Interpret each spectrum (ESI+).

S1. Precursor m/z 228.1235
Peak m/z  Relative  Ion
182.118  999  C10H16NO2+ (CH2O2 lost)
228.123  755  precursor
122.097  613  C8H12N+
168.103  131  C9H14NO2+ (C2H4O2 lost)
196.099  128
154.087  114  C8H12NO2+ (C3H6O2 lost)
150.091  54  C9H12NO+ (C2H6O3 lost)
194.980  54
147.038  50
120.835  49
210.113  47  C11H16NO3+ (H2O lost)
80.050  46  C5H6N+
89.062  46
180.778  45
86.887  44
118.013  44
77.884  39
51.968  38
Assignment: Ion C11H18NO4+, likely [M+H]+ of C11H17NO4; structure open. It comes off at 3.3 min.
Candidates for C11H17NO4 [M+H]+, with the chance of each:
0.15 C=C(C)C1CNC(C(=O)O)C1CC(=O)OC (in silico)
0.85 other

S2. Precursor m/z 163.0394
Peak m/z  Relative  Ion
163.040  999  precursor
135.045  342  C8H7O2+ (CO lost)
139.983  241
145.029  111  C9H5O2+ (H2O lost)
116.966  91
117.034  71  C8H5O+ (CH2O2 lost)
59.915  41
150.125  37
86.004  36
91.889  35
Assignment: Ion C9H7O3+, likely [M+H]+ of C9H6O3; structure open. It comes off at 6.8 min.

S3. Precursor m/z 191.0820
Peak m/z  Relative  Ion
191.083  999  precursor
173.071  239  C10H9N2O+ (H2O lost)
167.977  213
147.056  193  C8H7N2O+ (C2H4O lost)
139.983  95
105.963  52
116.966  35
144.961  28
171.954  23
56.079  21
Assignment: Tentative composition C10H11N2O2+. This spectrum alone may not be enough to confirm it. It comes off at 4.0 min.

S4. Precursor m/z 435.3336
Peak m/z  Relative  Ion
435.334  999  precursor
322.249  668  C18H32N3O2+
209.165  308  C12H21N2O+
114.091  264  C6H12NO+
226.192  193  C12H24N3O+
339.276  114  C18H35N4O2+ (C6H8O lost)
321.267  45  C18H33N4O+
208.182  30  C12H22N3+
210.150  27  C12H20NO2+
113.108  25
96.081  17
89.106  14
228.160  13
323.231  13
Assignment: Tentative composition C24H43N4O3+. It comes off at 4.5 min.

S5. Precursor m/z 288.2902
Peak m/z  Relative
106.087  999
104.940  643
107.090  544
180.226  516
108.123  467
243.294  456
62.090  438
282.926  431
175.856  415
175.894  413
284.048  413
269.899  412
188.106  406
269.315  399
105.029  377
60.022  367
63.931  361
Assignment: Ion formula C17H38NO2+; adduct and structure open. Some main peaks are unassigned, so the spectrum may be mixed. It comes off at 8.9 min.

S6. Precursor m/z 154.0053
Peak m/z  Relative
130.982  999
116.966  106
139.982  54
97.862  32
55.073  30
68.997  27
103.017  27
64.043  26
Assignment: Likely inorganic or metal-containing ion. It comes off at 1.2 min.

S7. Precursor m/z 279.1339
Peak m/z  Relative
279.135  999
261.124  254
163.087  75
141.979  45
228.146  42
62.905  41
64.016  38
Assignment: Mass differences fit H2O to 261.124. Ranked ion formulas (unconfirmed): C14H19N2O4+, score 0.90. The first would be C14H18N2O4 as [M+H]+. Under C14H19N2O4+: peaks explained: 261.124 C14H17N2O3+, 163.087 C9H11N2O+. It comes off at 3.8 min.

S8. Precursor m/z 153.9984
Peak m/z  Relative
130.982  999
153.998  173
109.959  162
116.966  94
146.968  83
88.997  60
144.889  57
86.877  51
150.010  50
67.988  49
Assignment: Likely inorganic or metal-containing ion. It comes off at 0.1 min.

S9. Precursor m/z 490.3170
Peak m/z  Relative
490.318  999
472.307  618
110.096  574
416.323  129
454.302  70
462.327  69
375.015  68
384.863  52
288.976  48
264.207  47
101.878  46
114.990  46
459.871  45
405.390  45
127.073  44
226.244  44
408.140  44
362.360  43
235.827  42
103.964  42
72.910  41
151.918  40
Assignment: Mass differences fit H2O to 472.307. Fragments with one fitting formula: 110.096 C7H12N+. It comes off at 7.1 min.

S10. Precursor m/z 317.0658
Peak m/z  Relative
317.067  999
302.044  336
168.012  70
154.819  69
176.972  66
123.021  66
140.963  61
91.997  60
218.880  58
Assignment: Ion formula C16H13O7+; adduct and structure open. It comes off at 7.2 min.

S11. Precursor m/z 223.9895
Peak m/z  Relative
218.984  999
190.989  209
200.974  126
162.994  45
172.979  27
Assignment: Likely metal adduct ion. It comes off at 0.8 min.

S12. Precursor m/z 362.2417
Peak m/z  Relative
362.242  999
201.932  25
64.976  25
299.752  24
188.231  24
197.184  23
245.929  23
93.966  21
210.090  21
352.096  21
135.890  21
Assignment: Ion formula C18H33N3NaO3+; adduct and structure open. This ion alone may not settle the call. It comes off at 3.9 min.

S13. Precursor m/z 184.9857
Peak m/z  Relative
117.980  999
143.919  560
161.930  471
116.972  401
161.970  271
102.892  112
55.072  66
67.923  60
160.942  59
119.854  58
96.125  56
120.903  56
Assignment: Likely inorganic or metal-containing ion. It comes off at 14.7 min.

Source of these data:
Listed for the study as a whole: Synechococcus, environmental samples
Instrument: LTQ Orbitrap Elite
Preparation in this study: Solid-phase extraction (PPL) of dissolved organic matter; LC-MS/MS on LTQ Orbitrap Elite in positive mode.
This injection: method: LTQ Orbitrap Elite, positive mode, MS2
Dataset: DOM Interlab-LC-MS 2021 Lab 04
